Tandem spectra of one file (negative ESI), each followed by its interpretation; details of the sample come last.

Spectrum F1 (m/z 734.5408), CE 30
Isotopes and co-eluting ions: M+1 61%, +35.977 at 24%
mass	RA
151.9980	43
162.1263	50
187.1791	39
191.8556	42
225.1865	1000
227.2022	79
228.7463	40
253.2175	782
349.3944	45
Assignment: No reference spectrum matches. Formula candidates: C39H76NO11- (score 0.54, explains 70%). Assuming C39H76NO11-: assigned ions: 253.2175 C16H29O2-, 227.2022 C14H27O2-, 225.1865 C14H25O2-. Observed at 17.9 min.

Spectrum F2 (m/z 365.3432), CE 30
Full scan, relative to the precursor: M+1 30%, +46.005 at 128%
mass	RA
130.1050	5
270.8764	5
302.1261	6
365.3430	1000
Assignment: Best ion formula, uncertain: C24H45O2-. Observed at 17.9 min.

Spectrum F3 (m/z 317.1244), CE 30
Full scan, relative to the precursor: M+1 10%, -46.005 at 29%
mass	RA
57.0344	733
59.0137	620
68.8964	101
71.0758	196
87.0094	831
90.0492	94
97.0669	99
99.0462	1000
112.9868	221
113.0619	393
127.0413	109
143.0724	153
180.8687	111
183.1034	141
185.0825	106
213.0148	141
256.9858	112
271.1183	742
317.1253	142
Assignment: Ion formula C14H21O8-; adduct and structure open. This scan alone may not settle the call. Observed at 18.0 min.
Fragment ions: 317.1253 = C14H21O8- precursor; 271.1183 = C13H19O6- loss of CH2O2; 185.0825 = C9H13O4-; 183.1034 = C10H15O3-; 143.0724 = C7H11O3-; 99.0462 = C5H7O2-; 97.0669 = C6H9O-; 87.0094 = C3H3O3-; 59.0137 = C2H3O2-; 57.0344 = C3H5O-

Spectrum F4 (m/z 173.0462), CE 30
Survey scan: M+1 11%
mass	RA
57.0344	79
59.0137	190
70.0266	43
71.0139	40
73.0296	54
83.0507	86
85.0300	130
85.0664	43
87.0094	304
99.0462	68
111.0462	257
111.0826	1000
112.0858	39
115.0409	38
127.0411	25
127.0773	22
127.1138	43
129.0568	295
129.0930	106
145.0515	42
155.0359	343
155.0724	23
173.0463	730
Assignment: Ion formula C7H9O5-; adduct and structure open. Observed at 18.0 min.
Fragment ions: 173.0463 = C7H9O5- precursor; 155.0359 = C7H7O4- loss of H2O; 145.0515 = C6H9O4- loss of CO; 129.0568 = C6H9O3- loss of CO2; 111.0462 = C6H7O2- loss of CH2O3; 99.0462 = C5H7O2- loss of C2H2O3; 87.0094 = C3H3O3- loss of C4H6O2; 85.0664 = C5H9O- loss of C2O4; 85.0300 = C4H5O2- loss of C3H4O3; 83.0507 = C5H7O- loss of C2H2O4; 73.0296 = C3H5O2-; 71.0139 = C3H3O2-; 59.0137 = C2H3O2-; 57.0344 = C3H5O-

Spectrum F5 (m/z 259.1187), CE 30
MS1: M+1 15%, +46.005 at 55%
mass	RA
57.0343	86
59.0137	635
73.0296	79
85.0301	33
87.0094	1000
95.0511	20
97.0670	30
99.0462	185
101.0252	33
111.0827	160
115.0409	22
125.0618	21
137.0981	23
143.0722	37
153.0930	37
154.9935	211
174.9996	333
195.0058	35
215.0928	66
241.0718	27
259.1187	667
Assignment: Best ion formula, uncertain: C12H19O6-. Observed at 18.0 min.
Fragment ions: 259.1187 = C12H19O6- precursor; 215.0928 = C10H15O5- loss of C2H4O; 99.0462 = C5H7O2-; 87.0094 = C3H3O3-; 73.0296 = C3H5O2-; 59.0137 = C2H3O2-; 57.0343 = C3H5O-

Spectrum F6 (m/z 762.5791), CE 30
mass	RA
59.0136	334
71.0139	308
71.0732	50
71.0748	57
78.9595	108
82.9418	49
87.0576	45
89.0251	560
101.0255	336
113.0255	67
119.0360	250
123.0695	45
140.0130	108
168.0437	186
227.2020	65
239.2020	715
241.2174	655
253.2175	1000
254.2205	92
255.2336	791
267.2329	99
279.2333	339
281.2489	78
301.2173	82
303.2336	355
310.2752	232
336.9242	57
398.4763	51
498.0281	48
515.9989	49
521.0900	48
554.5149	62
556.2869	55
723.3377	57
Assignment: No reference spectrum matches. No formula scored well. Small ions: 89.0251 C3H5O3-, 71.0139 C3H3O2-, 59.0136 C2H3O2-. Often a marker: 89.0251 (lactate); isomers are possible. The spectrum may be mixed. Observed at 18.0 min.

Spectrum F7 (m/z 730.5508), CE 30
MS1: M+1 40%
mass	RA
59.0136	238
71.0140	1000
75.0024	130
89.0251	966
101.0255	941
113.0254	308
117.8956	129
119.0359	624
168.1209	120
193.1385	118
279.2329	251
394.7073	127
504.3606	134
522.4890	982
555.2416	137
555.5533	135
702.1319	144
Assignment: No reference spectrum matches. No formula scored well. Small ions: 89.0251 C3H5O3-, 71.0140 C3H3O2-, 59.0136 C2H3O2-. Often a marker: 89.0251 (lactate); isomers are possible. Observed at 18.0 min.

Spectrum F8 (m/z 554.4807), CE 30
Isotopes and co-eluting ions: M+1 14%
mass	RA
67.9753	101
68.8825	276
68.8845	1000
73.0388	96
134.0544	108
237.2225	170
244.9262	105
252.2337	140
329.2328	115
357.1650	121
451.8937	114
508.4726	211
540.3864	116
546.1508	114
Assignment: Ion formula C33H64NO5-; adduct and structure open. This scan alone may not settle the call. Much of the strong signal is not assigned to this ion. Observed at 18.0 min.

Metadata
Organism: Homo sapiens
Acquired on: Thermo Q Exactive Orbitrap
Study design: Untargeted lipidomics of MiaPaCa-2 pancreatic cancer cells compared between control and cystine limitation stress adapted (CLSA) cells. The study asks how chronic cystine limitation reprograms lipid metabolism.
Extract: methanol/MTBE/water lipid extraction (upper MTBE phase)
Material: pancreatic cancer cells
Strain: MiaPaCa-2
This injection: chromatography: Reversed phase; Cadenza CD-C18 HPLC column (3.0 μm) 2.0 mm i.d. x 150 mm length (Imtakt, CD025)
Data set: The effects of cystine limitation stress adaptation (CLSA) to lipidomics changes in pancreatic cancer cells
